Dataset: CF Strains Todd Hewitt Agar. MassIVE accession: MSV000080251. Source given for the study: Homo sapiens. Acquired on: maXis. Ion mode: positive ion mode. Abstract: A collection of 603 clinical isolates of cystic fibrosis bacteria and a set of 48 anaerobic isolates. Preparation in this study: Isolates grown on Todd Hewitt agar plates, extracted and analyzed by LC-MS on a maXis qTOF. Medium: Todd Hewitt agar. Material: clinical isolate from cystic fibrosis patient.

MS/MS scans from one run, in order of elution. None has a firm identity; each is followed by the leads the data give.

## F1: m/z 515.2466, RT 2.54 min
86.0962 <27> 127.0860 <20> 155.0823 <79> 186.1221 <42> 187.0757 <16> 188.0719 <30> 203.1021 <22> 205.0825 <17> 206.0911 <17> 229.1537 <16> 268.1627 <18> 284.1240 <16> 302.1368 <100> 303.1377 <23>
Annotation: C21H35N6O9+; most likely C21H34N6O9 as [M+H]+. No structure assigned. This scan alone may not settle the call.
Candidates for C21H34N6O9 [M+H]+, with the chance of each: CC(C)C(NC(=O)C(N)CC(N)=O)C(=O)N1CCCC1C(=O)NCC(=O)NC(CCC(=O)O)C(=O)O (in silico) 0.15; something else 0.85

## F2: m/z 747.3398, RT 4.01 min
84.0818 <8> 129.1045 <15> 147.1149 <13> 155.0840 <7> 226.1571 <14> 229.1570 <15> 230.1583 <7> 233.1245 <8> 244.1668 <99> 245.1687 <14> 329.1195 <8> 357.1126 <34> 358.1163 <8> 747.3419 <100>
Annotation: Small ions: 84.0818 C5H10N+. No formula scored well. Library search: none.

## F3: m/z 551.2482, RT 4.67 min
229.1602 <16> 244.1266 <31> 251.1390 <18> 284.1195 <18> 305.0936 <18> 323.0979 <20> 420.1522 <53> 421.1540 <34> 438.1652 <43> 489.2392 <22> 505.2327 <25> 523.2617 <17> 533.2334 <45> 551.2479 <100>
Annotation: Neutral losses: H2O to 533.2334. No formula scored well. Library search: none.

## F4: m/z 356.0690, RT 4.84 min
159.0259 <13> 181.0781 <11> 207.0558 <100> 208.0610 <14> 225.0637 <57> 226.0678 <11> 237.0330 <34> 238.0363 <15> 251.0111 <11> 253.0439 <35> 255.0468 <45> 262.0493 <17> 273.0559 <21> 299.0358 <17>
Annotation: Ion formula probably C17H14N3O4S+.
Candidates for C17H13N3O4S [M+H]+, with the chance of each: O=C(O)CNC(=O)CSC(=O)c1cccc2nc3ccccc3nc12 (in silico) 0.20; something else 0.80

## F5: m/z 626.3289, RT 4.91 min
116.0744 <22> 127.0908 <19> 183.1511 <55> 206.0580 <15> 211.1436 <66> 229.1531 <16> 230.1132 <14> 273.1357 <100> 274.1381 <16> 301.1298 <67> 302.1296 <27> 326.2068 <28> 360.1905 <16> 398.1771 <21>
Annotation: C31H44N7O7+; most likely C31H43N7O7 as [M+H]+. No structure assigned. This scan alone may not settle the call.

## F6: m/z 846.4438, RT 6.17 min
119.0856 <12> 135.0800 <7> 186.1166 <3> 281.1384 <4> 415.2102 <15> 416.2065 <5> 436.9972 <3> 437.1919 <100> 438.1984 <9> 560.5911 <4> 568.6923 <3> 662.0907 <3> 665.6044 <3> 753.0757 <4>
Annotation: Ion formula probably C48H64NO12+. This ion alone may not settle the call.

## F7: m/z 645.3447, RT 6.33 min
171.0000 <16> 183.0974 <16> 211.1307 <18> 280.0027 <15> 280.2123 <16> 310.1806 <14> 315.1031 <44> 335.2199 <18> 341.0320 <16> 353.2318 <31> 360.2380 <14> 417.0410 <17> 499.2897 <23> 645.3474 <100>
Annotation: Ion formula probably C30H54NaO13+.

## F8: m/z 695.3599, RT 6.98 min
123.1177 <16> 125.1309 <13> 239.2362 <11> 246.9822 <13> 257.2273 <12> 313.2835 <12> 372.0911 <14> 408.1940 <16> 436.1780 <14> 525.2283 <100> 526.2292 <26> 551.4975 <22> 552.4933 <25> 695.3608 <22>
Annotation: Small ions: 125.1309 C9H17+, 123.1177 C9H15+. No formula scored well. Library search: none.

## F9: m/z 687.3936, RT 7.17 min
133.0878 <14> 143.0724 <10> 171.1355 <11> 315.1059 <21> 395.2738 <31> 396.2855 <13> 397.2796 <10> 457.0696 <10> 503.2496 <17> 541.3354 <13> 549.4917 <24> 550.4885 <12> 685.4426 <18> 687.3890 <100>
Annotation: Neutral losses: C6H10O4 to 541.3354. Ion formula probably C33H60NaO13+.

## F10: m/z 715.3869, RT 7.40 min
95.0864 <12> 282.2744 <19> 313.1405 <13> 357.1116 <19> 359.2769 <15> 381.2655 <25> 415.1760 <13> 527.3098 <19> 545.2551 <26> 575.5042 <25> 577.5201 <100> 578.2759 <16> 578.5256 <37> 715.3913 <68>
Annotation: Ion formula probably C34H60NaO14+. This scan alone may not settle the call.

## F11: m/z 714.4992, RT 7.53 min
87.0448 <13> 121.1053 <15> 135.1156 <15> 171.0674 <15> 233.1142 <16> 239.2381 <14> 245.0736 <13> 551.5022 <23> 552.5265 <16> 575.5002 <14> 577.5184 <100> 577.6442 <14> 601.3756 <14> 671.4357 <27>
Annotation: A weak lead: PE 32:0, C37H74NO8P, [M+Na]+. This ion alone may not settle the call.

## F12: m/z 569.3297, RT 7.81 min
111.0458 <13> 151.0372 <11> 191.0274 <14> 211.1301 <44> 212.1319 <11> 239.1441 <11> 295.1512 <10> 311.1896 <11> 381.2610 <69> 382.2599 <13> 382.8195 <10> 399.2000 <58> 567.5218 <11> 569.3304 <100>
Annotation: Ion formula probably C28H50NaO10+. This scan alone may not settle the call.

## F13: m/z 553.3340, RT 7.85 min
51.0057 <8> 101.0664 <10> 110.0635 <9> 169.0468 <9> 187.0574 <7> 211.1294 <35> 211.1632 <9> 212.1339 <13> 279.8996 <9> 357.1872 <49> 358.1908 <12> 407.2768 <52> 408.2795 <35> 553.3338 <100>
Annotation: Neutral losses: C6H10O4 to 407.2768. Composition C28H50NaO9+; not identified further. This scan alone may not settle the call.

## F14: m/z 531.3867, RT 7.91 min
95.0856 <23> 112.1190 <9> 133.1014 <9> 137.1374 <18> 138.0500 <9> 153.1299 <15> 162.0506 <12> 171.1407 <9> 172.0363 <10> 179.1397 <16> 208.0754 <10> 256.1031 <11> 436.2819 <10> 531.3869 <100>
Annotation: Small ions: 133.1014 C10H13+, 95.0856 C7H11+. No formula scored well. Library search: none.

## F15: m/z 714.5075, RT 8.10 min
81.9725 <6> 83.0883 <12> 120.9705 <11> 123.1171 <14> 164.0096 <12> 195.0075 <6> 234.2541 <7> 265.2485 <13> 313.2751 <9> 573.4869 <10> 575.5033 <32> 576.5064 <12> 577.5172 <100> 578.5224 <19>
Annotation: Neutral losses: C2H8NO4P to 573.4869. A weak lead: PE 34:3, C39H72NO8P, [M+H]+.

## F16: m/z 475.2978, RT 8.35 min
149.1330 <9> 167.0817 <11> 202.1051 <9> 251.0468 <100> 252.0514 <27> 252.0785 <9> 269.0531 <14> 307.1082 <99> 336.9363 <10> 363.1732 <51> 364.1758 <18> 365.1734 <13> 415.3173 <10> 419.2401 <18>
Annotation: Tentatively bis(2,4-ditert-butylphenyl) hydrogen phosphate, CC(C)(C)c1ccc(OP(=O)(O)Oc2ccc(C(C)(C)C)cc2C(C)(C)C)c(C(C)(C)C)c1 (C28H43O4P, [M+H]+). Likely class: Organic phosphoric acids and derivatives.
Candidates for C28H43O4P [M+H]+, with the chance of each: bis(2,4-ditert-butylphenyl) hydrogen phosphate, CC(C)(C)c1ccc(OP(=O)(O)Oc2ccc(C(C)(C)C)cc2C(C)(C)C)c(C(C)(C)C)c1 0.64; something else 0.36

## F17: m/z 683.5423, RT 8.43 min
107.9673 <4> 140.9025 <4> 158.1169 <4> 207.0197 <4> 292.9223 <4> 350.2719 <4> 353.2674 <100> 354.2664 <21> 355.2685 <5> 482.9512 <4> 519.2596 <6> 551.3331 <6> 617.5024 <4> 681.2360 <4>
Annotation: Composition C38H76NaO8+; not identified further. This scan alone may not settle the call.

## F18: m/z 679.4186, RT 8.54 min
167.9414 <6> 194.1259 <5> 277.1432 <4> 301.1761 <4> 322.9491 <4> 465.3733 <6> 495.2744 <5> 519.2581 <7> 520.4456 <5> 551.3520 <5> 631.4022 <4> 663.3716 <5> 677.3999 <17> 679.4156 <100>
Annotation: Composition C39H60NaO8+; not identified further. This ion alone may not settle the call.

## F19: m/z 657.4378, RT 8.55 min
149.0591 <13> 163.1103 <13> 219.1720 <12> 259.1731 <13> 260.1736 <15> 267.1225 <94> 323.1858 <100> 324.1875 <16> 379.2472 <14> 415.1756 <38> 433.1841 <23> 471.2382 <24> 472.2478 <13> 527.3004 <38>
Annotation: Tentatively CC(C)(C)c1cc(CCC(=O)OCC(CO)(CO)COC(=O)CCc2cc(C(C)(C)C)c(O)c(C(C)(C)C)c2)cc(C(C)(C)C)c1O (C39H60O8, [M+H]+). Likely class: Benzene and substituted derivatives.
Candidates for C39H60O8 [M+H]+, with the chance of each: CC(C)(C)c1cc(CCC(=O)OCC(CO)(CO)COC(=O)CCc2cc(C(C)(C)C)c(O)c(C(C)(C)C)c2)cc(C(C)(C)C)c1O 0.60; CC(C)(C)c1cc(CCC(=O)OCC(C)(COC(=O)CCc2cc(C(C)(C)C)c(O)c(C(C)(C)C)c2)C(O)O)cc(C(C)(C)C)c1O 0.07; something else 0.33

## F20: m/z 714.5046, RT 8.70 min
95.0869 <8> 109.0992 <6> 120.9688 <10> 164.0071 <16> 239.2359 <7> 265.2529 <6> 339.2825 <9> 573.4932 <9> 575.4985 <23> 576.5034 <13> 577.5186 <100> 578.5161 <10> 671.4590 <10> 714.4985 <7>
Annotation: Probably PE 32:0, C37H74NO8P, as [M+Na]+.

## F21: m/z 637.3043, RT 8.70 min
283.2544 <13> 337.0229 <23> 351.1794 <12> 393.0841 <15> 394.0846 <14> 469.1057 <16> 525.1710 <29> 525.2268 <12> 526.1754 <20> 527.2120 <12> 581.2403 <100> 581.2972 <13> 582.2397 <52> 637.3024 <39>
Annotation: Neutral losses: C4H8 to 581.2403. Ion formula probably C23H46N6NaO13+. This scan alone may not settle the call.

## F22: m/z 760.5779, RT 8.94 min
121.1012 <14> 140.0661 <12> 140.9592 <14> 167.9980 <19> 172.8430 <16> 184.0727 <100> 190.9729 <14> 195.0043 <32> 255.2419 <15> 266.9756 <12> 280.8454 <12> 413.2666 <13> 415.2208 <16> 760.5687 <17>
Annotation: A weak lead: PC 34:1, C42H82NO8P, [M+H]+. This scan alone may not settle the call.

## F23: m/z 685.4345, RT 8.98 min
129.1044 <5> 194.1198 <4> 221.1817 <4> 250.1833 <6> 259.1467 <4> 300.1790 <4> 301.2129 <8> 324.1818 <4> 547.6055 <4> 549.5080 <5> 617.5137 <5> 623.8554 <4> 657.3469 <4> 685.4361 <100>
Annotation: Composition C42H63NaO4P+; not identified further. This ion alone may not settle the call.

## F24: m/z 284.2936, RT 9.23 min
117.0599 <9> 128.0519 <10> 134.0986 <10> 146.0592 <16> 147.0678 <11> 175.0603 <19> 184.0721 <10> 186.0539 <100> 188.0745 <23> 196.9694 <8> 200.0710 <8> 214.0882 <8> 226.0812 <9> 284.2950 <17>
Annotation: Ion formula probably C18H38NO+. This scan alone may not settle the call. Some main peaks are unassigned, so the spectrum may be mixed.

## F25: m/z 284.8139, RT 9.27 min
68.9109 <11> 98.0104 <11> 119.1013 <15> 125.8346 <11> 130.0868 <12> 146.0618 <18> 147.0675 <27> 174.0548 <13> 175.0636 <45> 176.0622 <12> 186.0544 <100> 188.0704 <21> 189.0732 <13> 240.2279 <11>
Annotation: No formula scored well. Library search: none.

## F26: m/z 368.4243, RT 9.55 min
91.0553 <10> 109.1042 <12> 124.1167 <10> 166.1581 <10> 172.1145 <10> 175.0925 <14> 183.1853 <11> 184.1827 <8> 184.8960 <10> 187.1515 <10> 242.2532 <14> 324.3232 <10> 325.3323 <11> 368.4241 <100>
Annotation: Ion formula probably C25H54N+. This scan alone may not settle the call.

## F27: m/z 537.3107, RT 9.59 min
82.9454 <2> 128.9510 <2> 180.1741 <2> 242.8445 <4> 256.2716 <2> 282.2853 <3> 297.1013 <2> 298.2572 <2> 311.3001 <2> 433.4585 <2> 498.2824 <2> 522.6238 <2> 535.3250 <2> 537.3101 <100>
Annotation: Ion formula probably C31H47NaO4P+. This ion alone may not settle the call.

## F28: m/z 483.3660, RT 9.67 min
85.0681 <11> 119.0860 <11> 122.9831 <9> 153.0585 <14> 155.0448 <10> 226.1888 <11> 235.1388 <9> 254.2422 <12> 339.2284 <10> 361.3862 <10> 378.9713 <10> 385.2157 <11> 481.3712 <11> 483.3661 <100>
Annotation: Ion formula probably C26H52NaO6+. This ion alone may not settle the call.

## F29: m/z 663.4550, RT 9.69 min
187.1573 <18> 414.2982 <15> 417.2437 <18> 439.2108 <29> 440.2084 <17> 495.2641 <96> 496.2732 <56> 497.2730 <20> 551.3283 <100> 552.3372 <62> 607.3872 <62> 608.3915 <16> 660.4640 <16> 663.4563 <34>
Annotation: Neutral losses: C4H8 to 607.3872. Tentatively Tris(2,4-di-tert-butylphenyl)phosphate, CC(C)(C)c1ccc(OP(=O)(Oc2ccc(C(C)(C)C)cc2C(C)(C)C)Oc2ccc(C(C)(C)C)cc2C(C)(C)C)c(C(C)(C)C)c1 (C42H63O4P, [M+H]+). Likely class: Organic phosphoric acids and derivatives.
Candidates for C42H63O4P [M+H]+, with the chance of each: Tris(2,4-di-tert-butylphenyl)phosphate, CC(C)(C)c1ccc(OP(=O)(Oc2ccc(C(C)(C)C)cc2C(C)(C)C)Oc2ccc(C(C)(C)C)cc2C(C)(C)C)c(C(C)(C)C)c1 0.52; tris(2,6-ditert-butylphenyl) phosphate, CC(C)(C)c1cccc(C(C)(C)C)c1OP(=O)(Oc1c(C(C)(C)C)cccc1C(C)(C)C)Oc1c(C(C)(C)C)cccc1C(C)(C)C 0.07; something else 0.41
